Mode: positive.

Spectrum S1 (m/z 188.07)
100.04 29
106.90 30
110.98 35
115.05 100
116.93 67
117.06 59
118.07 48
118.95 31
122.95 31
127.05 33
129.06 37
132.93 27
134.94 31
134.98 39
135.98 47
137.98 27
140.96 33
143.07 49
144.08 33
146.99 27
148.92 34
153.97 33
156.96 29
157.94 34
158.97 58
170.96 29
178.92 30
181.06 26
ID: Ion formula probably C11H10NO2+. Eluted at 76 s.

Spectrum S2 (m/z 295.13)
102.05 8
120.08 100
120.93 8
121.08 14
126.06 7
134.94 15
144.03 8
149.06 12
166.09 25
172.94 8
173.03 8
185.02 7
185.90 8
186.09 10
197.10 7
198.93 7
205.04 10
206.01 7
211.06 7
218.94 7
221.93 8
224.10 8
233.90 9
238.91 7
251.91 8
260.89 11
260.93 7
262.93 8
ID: Ion C14H19N2O5+, likely [M+H]+ of C14H18N2O5; structure open. Eluted at 93 s.

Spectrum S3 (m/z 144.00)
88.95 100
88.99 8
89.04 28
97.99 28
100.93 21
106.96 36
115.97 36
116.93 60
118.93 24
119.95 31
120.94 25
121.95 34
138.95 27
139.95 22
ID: Reads as inorganic or metal-containing ion. Confidence 0.65. Eluted at 95 s.

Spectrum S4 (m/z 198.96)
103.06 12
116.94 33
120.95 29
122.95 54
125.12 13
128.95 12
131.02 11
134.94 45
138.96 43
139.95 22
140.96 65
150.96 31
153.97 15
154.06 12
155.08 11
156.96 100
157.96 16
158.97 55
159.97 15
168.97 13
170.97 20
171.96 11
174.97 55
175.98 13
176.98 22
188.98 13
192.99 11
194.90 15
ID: Reads as inorganic or metal-containing ion. Confidence 0.80. Eluted at 66 s.

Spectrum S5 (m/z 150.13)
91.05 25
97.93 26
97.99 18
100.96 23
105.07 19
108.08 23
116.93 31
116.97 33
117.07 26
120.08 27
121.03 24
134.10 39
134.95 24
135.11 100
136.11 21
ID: Ion formula probably C10H16N+. Eluted at 71 s.

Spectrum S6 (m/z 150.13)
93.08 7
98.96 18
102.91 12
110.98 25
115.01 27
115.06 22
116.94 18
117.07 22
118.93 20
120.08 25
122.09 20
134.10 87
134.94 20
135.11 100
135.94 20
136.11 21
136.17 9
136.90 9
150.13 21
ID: Ion formula probably C10H16N+. A better scan would help confirm this. Eluted at 67 s.

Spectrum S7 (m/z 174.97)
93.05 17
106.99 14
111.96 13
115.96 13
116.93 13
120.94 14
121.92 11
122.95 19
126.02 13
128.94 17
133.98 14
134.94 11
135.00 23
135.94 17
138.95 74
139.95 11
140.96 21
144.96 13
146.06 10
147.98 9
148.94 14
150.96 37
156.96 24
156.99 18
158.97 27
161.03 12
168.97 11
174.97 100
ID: Reads as inorganic or metal-containing ion. Confidence 0.65. Eluted at 85 s.

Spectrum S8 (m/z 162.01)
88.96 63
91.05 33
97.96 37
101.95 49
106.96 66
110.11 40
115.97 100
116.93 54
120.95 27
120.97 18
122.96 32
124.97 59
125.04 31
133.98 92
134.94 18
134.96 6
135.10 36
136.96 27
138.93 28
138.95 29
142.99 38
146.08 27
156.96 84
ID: Reads as inorganic or metal-containing ion. Confidence 0.65. Eluted at 65 s.

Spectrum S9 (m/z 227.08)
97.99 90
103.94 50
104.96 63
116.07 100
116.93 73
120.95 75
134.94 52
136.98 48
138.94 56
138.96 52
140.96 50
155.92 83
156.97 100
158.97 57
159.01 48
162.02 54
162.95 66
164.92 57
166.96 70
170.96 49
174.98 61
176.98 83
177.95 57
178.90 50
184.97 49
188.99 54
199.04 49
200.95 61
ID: Ion formula probably C11H12N2NaO2+. Another ion of the same compound would help confirm this. Eluted at 83 s.

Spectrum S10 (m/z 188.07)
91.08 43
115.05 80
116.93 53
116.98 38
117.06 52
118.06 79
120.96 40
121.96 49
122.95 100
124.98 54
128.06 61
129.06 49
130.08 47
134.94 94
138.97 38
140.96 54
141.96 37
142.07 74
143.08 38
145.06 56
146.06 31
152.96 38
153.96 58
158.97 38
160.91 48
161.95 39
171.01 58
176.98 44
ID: Ion formula probably C11H10NO2+. A better scan would help confirm this. Eluted at 75 s.

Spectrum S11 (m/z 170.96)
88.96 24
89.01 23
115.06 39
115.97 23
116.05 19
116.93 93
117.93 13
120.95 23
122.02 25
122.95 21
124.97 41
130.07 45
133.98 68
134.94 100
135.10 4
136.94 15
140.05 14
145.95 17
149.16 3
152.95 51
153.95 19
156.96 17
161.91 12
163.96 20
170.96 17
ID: Reads as inorganic or metal-containing ion. Confidence 0.65. Eluted at 84 s.

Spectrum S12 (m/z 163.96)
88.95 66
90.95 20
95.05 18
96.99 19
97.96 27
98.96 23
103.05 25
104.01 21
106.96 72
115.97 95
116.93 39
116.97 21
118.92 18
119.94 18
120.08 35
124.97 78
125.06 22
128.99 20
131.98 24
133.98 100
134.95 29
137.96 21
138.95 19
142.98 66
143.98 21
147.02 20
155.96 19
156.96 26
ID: Reads as inorganic or metal-containing ion. Confidence 0.80. Eluted at 65 s.

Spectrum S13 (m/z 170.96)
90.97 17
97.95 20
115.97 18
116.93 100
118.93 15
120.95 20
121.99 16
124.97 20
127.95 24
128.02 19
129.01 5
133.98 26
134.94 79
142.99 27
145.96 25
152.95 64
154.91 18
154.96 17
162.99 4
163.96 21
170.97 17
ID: Reads as inorganic or metal-containing ion. Confidence 0.65. Eluted at 75 s.

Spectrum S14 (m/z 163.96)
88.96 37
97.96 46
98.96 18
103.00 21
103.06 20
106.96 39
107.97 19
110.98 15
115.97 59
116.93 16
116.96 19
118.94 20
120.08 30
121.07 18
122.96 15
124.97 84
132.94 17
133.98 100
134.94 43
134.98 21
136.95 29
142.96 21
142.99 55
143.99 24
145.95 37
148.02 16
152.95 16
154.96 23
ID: Reads as inorganic or metal-containing ion. Confidence 0.80. Eluted at 90 s.

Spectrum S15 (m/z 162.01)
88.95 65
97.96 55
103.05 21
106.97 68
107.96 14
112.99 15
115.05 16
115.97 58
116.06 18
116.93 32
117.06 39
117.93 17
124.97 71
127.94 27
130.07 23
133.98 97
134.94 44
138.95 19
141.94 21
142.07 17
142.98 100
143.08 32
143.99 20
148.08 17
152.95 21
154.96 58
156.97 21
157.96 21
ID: Reads as inorganic or metal-containing ion. Confidence 0.80. Eluted at 84 s.

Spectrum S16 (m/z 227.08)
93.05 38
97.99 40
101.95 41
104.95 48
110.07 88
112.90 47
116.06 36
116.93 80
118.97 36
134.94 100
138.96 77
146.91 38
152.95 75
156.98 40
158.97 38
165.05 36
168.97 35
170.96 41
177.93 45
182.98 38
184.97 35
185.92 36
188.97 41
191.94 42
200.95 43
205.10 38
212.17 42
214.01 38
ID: Ion formula probably C11H12N2NaO2+. Another ion of the same compound would help confirm this. Eluted at 91 s.

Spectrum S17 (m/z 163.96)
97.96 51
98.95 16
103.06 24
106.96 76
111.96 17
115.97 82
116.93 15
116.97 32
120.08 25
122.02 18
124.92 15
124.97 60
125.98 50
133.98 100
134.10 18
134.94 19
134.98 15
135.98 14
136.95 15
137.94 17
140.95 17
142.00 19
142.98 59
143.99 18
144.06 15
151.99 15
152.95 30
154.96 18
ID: Reads as inorganic or metal-containing ion. Confidence 0.80. Eluted at 68 s.

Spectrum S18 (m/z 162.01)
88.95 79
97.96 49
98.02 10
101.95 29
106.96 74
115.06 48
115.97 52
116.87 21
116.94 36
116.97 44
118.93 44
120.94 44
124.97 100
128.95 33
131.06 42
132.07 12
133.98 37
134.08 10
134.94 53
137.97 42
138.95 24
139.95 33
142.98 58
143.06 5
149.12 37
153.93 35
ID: Reads as inorganic or metal-containing ion. Confidence 0.80. Eluted at 69 s.

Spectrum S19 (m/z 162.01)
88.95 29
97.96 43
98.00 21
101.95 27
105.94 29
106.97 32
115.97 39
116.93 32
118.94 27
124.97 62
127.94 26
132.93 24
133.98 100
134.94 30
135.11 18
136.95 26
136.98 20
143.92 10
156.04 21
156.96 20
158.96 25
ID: Reads as inorganic or metal-containing ion. Confidence 0.80. Eluted at 71 s.

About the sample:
Species: Homo sapiens
Mass spectrometer: maXis
Extract: ethyl acetate then methanol
Material: sputum
Method: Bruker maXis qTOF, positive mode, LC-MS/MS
Clinical group: cystic fibrosis
Data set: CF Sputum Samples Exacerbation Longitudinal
Keywords: cystic fibrosis, sputum
Repository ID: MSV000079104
